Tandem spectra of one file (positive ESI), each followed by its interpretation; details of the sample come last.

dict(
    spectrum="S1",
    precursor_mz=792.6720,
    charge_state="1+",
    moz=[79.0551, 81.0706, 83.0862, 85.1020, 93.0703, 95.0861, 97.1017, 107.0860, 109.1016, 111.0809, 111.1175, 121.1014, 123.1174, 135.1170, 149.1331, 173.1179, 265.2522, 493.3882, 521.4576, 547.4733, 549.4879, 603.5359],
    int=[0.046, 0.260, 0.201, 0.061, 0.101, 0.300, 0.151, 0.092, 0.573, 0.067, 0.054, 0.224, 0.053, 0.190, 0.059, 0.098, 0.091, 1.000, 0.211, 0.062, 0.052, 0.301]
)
Ion formula probably C48H90NO7+. A better scan would help confirm this. Elutes at 11.1 min.
Annotated peaks: 79.0551 C6H7+; 81.0706 C6H9+; 83.0862 C6H11+; 85.1020 C6H13+; 93.0703 C7H9+; 95.0861 C7H11+; 97.1017 C7H13+; 107.0860 C8H11+; 109.1016 C8H13+; 111.0809 C7H11O+; 111.1175 C8H15+; 121.1014 C9H13+; 123.1174 C9H15+; 135.1170 C10H15+; 149.1331 C11H17+; 173.1179 C9H17O3+; 521.4576 C33H61O4+; 547.4733 C35H63O4+; 549.4879 C35H65O4+; 603.5359 C39H71O4+ (loss of C9H19NO3)

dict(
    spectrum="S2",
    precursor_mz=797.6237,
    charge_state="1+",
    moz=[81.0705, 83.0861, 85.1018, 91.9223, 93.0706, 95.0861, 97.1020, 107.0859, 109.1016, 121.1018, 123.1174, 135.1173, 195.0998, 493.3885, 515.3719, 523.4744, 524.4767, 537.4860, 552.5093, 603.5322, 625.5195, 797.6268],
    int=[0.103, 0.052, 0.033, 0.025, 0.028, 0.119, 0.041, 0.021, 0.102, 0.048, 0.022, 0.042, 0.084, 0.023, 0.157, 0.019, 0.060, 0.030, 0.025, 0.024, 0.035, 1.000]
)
By mass alone: 135.1173 C10H15+, 123.1174 C9H15+, 121.1018 C9H13+, 109.1016 C8H13+, 107.0859 C8H11+, 97.1020 C7H13+, 95.0861 C7H11+, 93.0706 C7H9+, 85.1018 C6H13+, 83.0861 C6H11+, 81.0705 C6H9+. Elutes at 11.1 min.

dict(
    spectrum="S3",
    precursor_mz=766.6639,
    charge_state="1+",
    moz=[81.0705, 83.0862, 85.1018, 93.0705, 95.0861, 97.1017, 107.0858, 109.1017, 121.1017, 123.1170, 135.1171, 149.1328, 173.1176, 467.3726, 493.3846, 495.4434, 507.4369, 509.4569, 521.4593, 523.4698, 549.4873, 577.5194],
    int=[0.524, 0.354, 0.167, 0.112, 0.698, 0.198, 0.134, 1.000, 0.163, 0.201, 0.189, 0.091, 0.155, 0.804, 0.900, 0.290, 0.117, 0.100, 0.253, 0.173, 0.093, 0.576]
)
By mass alone: 149.1328 C11H17+, 135.1171 C10H15+, 123.1170 C9H15+, 121.1017 C9H13+, 109.1017 C8H13+, 107.0858 C8H11+, 97.1017 C7H13+, 95.0861 C7H11+, 93.0705 C7H9+, 85.1018 C6H13+, 83.0862 C6H11+, 81.0705 C6H9+. Elutes at 11.1 min.

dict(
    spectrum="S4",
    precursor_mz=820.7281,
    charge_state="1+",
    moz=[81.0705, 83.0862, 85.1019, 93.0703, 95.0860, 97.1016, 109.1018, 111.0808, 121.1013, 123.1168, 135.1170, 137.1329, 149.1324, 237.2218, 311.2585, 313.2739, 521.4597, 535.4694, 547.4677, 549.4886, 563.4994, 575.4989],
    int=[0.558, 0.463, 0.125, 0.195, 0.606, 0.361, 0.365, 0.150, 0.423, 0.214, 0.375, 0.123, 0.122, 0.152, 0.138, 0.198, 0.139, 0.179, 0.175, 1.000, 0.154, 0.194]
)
By mass alone: 149.1324 C11H17+, 137.1329 C10H17+, 135.1170 C10H15+, 123.1168 C9H15+, 121.1013 C9H13+, 111.0808 C7H11O+, 109.1018 C8H13+, 97.1016 C7H13+, 95.0860 C7H11+, 93.0703 C7H9+, 85.1019 C6H13+, 83.0862 C6H11+, 81.0705 C6H9+. Elutes at 11.1 min.

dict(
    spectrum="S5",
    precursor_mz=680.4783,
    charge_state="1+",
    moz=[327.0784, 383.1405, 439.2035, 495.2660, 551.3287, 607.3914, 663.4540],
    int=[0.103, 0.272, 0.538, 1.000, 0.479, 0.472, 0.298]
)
Likely Tris(2,4-di-tert-butylphenyl)phosphate, CC(C)(C)c1ccc(OP(=O)(Oc2ccc(C(C)(C)C)cc2C(C)(C)C)Oc2ccc(C(C)(C)C)cc2C(C)(C)C)c(C(C)(C)C)c1 (C42H63O4P, [M+NH4]+). Likely class: Organic phosphoric acids and derivatives. Elutes at 11.1 min.
Ranked candidates for C42H63O4P [M+NH4]+: Tris(2,4-di-tert-butylphenyl)phosphate, CC(C)(C)c1ccc(OP(=O)(Oc2ccc(C(C)(C)C)cc2C(C)(C)C)Oc2ccc(C(C)(C)C)cc2C(C)(C)C)c(C(C)(C)C)c1, p=84%; something else, p=16%
Annotated peaks: 327.0784 C18H16O4P+; 383.1405 C22H24O4P+; 439.2035 C26H32O4P+; 495.2660 C30H40O4P+ (loss of C12H27N); 551.3287 C34H48O4P+ (loss of C8H19N); 607.3914 C38H56O4P+ (loss of C4H11N); 663.4540 C42H64O4P+ (loss of NH3)

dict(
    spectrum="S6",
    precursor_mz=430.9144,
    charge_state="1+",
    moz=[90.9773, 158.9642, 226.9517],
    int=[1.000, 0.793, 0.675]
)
Reads as salt cluster ion (C6H6O12Na7+). Elutes at 11.1 min.

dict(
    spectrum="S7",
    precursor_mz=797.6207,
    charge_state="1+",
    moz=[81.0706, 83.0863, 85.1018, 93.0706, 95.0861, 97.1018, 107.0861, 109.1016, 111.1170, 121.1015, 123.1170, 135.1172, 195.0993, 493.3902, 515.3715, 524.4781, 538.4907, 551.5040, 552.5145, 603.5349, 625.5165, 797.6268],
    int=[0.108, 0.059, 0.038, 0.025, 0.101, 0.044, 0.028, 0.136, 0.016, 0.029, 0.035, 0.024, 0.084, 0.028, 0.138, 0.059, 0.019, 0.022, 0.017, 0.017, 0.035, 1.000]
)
By mass alone: 135.1172 C10H15+, 123.1170 C9H15+, 121.1015 C9H13+, 111.1170 C8H15+, 109.1016 C8H13+, 107.0861 C8H11+, 97.1018 C7H13+, 95.0861 C7H11+, 93.0706 C7H9+, 85.1018 C6H13+, 83.0863 C6H11+, 81.0706 C6H9+. Elutes at 11.1 min.

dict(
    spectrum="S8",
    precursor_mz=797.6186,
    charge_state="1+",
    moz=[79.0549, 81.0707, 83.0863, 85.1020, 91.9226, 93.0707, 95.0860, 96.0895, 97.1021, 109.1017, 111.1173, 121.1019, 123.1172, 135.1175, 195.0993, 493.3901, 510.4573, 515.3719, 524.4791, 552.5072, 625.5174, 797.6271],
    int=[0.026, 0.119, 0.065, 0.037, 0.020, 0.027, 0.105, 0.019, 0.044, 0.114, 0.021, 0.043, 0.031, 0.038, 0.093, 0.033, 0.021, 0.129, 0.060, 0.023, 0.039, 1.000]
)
By mass alone: 135.1175 C10H15+, 123.1172 C9H15+, 121.1019 C9H13+, 111.1173 C8H15+, 109.1017 C8H13+, 97.1021 C7H13+, 95.0860 C7H11+, 93.0707 C7H9+, 85.1020 C6H13+, 83.0863 C6H11+, 81.0707 C6H9+, 79.0549 C6H7+. Elutes at 11.1 min.

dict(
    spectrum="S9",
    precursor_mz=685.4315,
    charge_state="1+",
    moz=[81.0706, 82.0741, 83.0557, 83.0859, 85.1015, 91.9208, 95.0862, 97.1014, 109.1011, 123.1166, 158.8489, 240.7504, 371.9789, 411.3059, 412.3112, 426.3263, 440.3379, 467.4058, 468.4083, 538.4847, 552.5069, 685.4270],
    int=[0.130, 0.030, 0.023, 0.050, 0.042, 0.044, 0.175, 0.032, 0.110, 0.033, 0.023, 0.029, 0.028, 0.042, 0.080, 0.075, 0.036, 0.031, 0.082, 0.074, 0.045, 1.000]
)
By mass alone: 123.1166 C9H15+, 109.1011 C8H13+, 97.1014 C7H13+, 95.0862 C7H11+, 85.1015 C6H13+, 83.0859 C6H11+, 81.0706 C6H9+. Elutes at 11.2 min.

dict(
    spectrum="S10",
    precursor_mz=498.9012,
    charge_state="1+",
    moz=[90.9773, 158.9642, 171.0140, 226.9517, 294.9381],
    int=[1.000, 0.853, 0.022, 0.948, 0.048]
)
Reads as salt cluster ion (C7H3O10F6Na6+). Elutes at 11.2 min.

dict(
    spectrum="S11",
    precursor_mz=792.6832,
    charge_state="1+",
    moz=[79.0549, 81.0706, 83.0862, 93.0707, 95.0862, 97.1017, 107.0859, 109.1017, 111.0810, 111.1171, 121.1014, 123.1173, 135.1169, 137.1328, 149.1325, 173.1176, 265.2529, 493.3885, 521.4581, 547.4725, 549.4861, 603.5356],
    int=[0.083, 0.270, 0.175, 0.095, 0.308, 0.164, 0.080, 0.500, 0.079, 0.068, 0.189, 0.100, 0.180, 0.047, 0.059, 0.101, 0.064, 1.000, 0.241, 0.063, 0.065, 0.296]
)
By mass alone: 149.1325 C11H17+, 135.1169 C10H15+, 123.1173 C9H15+, 121.1014 C9H13+, 111.1171 C8H15+, 111.0810 C7H11O+, 109.1017 C8H13+, 107.0859 C8H11+, 97.1017 C7H13+, 95.0862 C7H11+, 93.0707 C7H9+, 83.0862 C6H11+, 81.0706 C6H9+, 79.0549 C6H7+. Elutes at 11.2 min.

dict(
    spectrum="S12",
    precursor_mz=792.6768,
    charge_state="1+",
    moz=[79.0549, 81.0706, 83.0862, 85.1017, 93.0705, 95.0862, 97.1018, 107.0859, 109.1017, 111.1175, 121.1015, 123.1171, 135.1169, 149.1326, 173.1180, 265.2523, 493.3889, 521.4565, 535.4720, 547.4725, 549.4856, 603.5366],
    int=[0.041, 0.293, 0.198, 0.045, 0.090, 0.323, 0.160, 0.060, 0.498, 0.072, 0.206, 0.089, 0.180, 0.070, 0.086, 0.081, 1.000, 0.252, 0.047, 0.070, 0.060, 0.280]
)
By mass alone: 173.1180 C9H17O3+, 149.1326 C11H17+, 135.1169 C10H15+, 123.1171 C9H15+, 121.1015 C9H13+, 111.1175 C8H15+, 109.1017 C8H13+, 107.0859 C8H11+, 97.1018 C7H13+, 95.0862 C7H11+, 93.0705 C7H9+, 83.0862 C6H11+, 81.0706 C6H9+. Elutes at 11.2 min.

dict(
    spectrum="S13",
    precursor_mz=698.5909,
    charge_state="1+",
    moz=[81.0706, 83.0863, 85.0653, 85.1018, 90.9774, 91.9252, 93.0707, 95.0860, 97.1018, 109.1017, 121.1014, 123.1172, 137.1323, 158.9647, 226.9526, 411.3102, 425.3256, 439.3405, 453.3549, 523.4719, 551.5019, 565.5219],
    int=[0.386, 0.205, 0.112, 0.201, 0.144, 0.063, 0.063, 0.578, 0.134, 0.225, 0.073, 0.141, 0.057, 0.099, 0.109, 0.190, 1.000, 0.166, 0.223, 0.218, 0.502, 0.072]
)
Composition C41H80NO7+; not identified further. Likely class: Glycerolipids. Elutes at 11.2 min.
Annotated peaks: 81.0706 C6H9+; 83.0863 C6H11+; 85.0653 C5H9O+; 85.1018 C6H13+; 93.0707 C7H9+; 95.0860 C7H11+; 97.1018 C7H13+; 109.1017 C8H13+; 121.1014 C9H13+; 123.1172 C9H15+; 137.1323 C10H17+; 411.3102 C24H43O5+; 523.4719 C33H63O4+ (loss of C8H17NO3); 565.5219 C36H69O4+ (loss of C5H11NO3)

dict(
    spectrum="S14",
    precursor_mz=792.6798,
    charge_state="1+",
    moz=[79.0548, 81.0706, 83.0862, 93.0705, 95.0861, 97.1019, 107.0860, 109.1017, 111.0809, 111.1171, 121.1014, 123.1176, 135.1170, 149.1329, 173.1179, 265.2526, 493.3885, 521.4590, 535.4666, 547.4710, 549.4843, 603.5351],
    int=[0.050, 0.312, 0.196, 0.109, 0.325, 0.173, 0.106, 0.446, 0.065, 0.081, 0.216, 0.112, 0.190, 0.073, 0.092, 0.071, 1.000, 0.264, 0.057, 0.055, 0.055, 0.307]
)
By mass alone: 173.1179 C9H17O3+, 149.1329 C11H17+, 135.1170 C10H15+, 123.1176 C9H15+, 121.1014 C9H13+, 111.1171 C8H15+, 111.0809 C7H11O+, 109.1017 C8H13+, 107.0860 C8H11+, 97.1019 C7H13+, 95.0861 C7H11+, 93.0705 C7H9+, 83.0862 C6H11+, 81.0706 C6H9+, 79.0548 C6H7+. Elutes at 11.2 min.

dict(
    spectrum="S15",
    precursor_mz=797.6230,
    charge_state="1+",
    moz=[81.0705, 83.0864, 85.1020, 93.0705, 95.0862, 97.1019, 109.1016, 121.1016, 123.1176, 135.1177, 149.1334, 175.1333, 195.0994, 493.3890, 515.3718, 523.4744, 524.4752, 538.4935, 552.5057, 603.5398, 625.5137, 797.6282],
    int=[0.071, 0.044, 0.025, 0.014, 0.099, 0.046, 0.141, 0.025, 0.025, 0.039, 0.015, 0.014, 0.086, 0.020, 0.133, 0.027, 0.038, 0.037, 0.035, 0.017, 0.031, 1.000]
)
By mass alone: 149.1334 C11H17+, 135.1177 C10H15+, 123.1176 C9H15+, 121.1016 C9H13+, 109.1016 C8H13+, 97.1019 C7H13+, 95.0862 C7H11+, 93.0705 C7H9+, 85.1020 C6H13+, 83.0864 C6H11+, 81.0705 C6H9+. Elutes at 11.2 min.

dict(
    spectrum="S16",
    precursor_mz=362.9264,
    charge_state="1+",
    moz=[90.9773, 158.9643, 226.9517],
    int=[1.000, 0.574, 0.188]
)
Reads as salt cluster ion (C5H5O10Na6+). Elutes at 11.2 min.

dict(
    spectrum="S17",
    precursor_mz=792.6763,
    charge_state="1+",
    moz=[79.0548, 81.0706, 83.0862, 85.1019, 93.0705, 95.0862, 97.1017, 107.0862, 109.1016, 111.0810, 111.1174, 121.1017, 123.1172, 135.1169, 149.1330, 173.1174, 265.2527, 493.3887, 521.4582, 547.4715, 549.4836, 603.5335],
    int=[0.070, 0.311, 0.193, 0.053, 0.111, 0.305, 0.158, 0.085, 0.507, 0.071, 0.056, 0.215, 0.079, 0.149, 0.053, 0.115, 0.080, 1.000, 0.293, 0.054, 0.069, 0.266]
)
By mass alone: 149.1330 C11H17+, 135.1169 C10H15+, 123.1172 C9H15+, 121.1017 C9H13+, 111.1174 C8H15+, 111.0810 C7H11O+, 109.1016 C8H13+, 107.0862 C8H11+, 97.1017 C7H13+, 95.0862 C7H11+, 93.0705 C7H9+, 85.1019 C6H13+, 83.0862 C6H11+, 81.0706 C6H9+, 79.0548 C6H7+. Elutes at 11.2 min.

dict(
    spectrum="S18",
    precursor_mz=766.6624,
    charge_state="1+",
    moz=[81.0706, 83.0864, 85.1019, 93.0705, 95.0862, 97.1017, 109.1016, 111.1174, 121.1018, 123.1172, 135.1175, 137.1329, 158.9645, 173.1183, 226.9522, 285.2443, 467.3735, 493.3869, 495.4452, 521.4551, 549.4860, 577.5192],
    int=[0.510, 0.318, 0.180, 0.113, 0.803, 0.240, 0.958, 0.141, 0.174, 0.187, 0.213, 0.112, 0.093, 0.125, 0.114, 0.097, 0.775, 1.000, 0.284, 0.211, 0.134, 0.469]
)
By mass alone: 173.1183 C9H17O3+, 137.1329 C10H17+, 135.1175 C10H15+, 123.1172 C9H15+, 121.1018 C9H13+, 111.1174 C8H15+, 109.1016 C8H13+, 97.1017 C7H13+, 95.0862 C7H11+, 93.0705 C7H9+, 85.1019 C6H13+, 83.0864 C6H11+, 81.0706 C6H9+. Elutes at 11.2 min.

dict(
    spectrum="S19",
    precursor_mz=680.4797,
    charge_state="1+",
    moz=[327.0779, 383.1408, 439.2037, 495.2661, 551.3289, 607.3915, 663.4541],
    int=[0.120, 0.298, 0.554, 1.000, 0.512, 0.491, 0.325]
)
Likely Tris(2,4-di-tert-butylphenyl)phosphate, CC(C)(C)c1ccc(OP(=O)(Oc2ccc(C(C)(C)C)cc2C(C)(C)C)Oc2ccc(C(C)(C)C)cc2C(C)(C)C)c(C(C)(C)C)c1 (C42H63O4P, [M+NH4]+). Likely class: Organic phosphoric acids and derivatives. Elutes at 11.2 min.
Ranked candidates for C42H63O4P [M+NH4]+: Tris(2,4-di-tert-butylphenyl)phosphate, CC(C)(C)c1ccc(OP(=O)(Oc2ccc(C(C)(C)C)cc2C(C)(C)C)Oc2ccc(C(C)(C)C)cc2C(C)(C)C)c(C(C)(C)C)c1, p=84%; something else, p=16%
Annotated peaks: 327.0779 C18H16O4P+; 383.1408 C22H24O4P+; 439.2037 C26H32O4P+; 495.2661 C30H40O4P+ (loss of C12H27N); 551.3289 C34H48O4P+ (loss of C8H19N); 607.3915 C38H56O4P+ (loss of C4H11N); 663.4541 C42H64O4P+ (loss of NH3)

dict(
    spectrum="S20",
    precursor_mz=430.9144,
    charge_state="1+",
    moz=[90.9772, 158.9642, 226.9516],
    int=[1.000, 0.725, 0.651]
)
Reads as salt cluster ion (C6H6O12Na7+). Elutes at 11.2 min.

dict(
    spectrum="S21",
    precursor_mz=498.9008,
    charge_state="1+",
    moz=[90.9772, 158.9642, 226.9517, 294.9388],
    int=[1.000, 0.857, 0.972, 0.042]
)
Reads as salt cluster ion (C7H3O10F6Na6+). Elutes at 11.3 min.

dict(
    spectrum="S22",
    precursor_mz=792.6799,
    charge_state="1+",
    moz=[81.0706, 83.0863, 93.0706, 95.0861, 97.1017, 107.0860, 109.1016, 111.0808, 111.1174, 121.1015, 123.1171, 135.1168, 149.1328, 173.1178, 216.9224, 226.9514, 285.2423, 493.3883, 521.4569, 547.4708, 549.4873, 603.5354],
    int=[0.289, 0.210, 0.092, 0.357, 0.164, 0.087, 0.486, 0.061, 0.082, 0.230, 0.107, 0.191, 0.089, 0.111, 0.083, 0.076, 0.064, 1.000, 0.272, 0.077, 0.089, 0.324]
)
By mass alone: 173.1178 C9H17O3+, 149.1328 C11H17+, 135.1168 C10H15+, 123.1171 C9H15+, 121.1015 C9H13+, 111.1174 C8H15+, 111.0808 C7H11O+, 109.1016 C8H13+, 107.0860 C8H11+, 97.1017 C7H13+, 95.0861 C7H11+, 93.0706 C7H9+, 83.0863 C6H11+, 81.0706 C6H9+. Elutes at 11.3 min.

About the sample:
Mass spectrometer: Q Exactive
Sample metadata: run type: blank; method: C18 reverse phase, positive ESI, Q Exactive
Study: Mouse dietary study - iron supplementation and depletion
Keywords: Dietary study, iron, metals
